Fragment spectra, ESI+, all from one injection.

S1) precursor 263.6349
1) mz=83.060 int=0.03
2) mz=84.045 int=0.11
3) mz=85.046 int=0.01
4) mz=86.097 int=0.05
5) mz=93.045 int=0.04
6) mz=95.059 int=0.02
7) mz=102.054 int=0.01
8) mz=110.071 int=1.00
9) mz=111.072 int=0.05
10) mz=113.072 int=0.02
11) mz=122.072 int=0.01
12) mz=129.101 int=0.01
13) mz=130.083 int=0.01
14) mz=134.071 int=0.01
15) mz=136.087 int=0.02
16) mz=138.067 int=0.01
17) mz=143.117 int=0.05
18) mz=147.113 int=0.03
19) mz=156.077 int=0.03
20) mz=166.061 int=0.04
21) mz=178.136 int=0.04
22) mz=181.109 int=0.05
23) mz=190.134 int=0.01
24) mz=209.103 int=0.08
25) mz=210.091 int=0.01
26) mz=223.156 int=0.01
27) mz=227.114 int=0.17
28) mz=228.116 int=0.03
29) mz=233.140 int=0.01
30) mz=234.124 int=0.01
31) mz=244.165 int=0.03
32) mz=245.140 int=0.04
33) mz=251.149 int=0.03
No annotation. RT 0.7 min.

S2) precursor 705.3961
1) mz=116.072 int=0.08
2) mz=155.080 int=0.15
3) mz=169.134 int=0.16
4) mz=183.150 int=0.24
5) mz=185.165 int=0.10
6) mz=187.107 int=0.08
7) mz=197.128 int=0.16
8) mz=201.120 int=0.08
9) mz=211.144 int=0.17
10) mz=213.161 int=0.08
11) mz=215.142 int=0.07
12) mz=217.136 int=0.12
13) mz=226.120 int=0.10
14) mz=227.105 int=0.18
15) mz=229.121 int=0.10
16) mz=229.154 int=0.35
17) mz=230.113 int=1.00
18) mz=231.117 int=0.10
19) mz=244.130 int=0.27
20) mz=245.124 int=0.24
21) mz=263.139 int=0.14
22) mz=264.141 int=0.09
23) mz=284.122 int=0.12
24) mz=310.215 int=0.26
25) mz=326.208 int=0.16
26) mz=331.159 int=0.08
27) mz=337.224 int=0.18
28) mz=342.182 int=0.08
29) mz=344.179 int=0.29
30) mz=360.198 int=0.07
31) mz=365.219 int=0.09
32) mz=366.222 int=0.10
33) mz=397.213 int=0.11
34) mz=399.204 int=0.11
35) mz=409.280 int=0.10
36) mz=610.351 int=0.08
By mass alone: 169.134 C9H17N2O+. RT 5.2 min.

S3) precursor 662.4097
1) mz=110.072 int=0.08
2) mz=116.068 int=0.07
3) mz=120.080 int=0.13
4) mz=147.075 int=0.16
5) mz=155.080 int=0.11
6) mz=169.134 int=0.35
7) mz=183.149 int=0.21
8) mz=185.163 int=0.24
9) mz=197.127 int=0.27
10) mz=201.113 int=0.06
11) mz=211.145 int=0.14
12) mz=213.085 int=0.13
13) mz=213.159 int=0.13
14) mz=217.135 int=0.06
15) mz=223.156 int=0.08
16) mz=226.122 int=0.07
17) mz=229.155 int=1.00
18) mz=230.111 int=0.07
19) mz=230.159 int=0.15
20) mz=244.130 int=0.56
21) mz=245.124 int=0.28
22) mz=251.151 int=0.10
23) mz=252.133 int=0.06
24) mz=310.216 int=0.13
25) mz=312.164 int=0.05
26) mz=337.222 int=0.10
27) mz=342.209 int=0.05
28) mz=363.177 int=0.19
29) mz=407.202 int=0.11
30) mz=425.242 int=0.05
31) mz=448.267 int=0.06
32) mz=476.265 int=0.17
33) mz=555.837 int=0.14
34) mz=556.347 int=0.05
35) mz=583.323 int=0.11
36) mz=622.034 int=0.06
By mass alone: 169.134 C9H17N2O+, 147.075 C5H11N2O3+. RT 5.2 min.

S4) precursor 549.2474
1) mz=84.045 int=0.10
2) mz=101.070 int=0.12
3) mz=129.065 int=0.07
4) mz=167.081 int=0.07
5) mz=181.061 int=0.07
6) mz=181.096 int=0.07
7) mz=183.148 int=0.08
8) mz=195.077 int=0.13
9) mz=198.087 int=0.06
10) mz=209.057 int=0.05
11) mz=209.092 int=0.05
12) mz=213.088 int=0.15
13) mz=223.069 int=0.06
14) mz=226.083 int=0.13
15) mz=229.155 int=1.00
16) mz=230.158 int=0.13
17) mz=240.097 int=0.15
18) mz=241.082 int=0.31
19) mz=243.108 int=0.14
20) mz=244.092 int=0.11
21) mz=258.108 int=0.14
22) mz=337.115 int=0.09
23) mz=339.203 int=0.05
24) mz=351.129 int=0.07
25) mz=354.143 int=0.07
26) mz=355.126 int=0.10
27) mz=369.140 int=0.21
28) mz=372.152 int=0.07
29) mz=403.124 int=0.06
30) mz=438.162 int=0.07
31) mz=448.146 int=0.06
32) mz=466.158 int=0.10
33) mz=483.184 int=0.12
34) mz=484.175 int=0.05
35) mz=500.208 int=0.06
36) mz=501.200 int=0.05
By mass alone: 101.070 C4H9N2O+, 84.045 C4H6NO+. RT 3.2 min.

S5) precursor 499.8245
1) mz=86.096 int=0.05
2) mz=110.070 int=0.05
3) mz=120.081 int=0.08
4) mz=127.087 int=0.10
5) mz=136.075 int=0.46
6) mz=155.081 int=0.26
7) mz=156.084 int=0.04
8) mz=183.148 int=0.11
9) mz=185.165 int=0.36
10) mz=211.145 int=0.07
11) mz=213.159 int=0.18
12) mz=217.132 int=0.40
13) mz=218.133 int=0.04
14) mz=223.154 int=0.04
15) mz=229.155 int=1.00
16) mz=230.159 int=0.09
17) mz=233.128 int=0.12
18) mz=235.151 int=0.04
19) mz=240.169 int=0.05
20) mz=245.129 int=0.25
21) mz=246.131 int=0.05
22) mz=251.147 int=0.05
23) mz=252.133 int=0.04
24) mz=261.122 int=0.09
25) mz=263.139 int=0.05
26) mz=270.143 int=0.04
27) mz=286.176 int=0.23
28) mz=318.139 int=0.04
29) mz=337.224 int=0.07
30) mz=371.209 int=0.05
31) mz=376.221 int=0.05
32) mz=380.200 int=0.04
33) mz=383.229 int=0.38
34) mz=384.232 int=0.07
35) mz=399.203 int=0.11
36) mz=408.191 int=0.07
By mass alone: 120.081 C8H10N+, 86.096 C5H12N+. RT 5.2 min.

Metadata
Sample origin: Staphylococcus aureus
Instrument: impact
Sample metadata: time: 3.0 h; medium: CA-MHB; strain: TCH1516; method: positive polarity, MS2
Data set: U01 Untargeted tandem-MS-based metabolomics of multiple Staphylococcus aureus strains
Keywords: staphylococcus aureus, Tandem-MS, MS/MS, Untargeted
